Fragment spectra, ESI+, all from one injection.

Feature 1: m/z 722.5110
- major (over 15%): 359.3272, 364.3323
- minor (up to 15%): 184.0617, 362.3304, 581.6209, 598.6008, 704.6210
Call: The ion is C41H73NO7P+. Likely class: Glycerophospholipids. This scan alone may not settle the call. Retention time: 3190 s.

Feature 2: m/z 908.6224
- major (over 15%): 364.2487 [C21H34NO4+], 431.1157, 722.6068 [C40H85NO7P+], 723.5812 [C46H77NO5+•], 848.6427, 890.7333, 891.7064
- minor (up to 15%): 286.9092, 429.1282, 445.1967, 561.4691, 649.5755 [C41H77O5+], 720.9983, 721.9998, 728.7213, 738.7101, 787.5867 [C44H84O9P+], 827.7435, 845.5900 [C46H86O11P+ loss of CH5NO2], 849.5551, 863.6948, 896.7110
Call: Tentative composition C47H91NO13P+. Another ion of the same compound would help confirm this. Retention time: 3194 s.

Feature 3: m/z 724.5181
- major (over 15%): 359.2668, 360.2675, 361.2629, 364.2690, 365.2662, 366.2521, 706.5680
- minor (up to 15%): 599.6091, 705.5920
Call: Tentative composition C41H73NO7P+. The selected precursor is its M+2 isotope peak. Retention time: 3198 s.

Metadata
Organism or sample type: Homo sapiens
Instrument: LTQ Orbitrap Velos
Study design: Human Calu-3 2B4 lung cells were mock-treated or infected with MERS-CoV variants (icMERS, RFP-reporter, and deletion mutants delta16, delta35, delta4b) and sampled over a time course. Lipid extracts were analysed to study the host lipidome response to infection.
Time: 7 hours
Treatment: icMERS-CoV infection
Material: Calu-3 2B4 cells
Method: lipidomics, positive mode
Title: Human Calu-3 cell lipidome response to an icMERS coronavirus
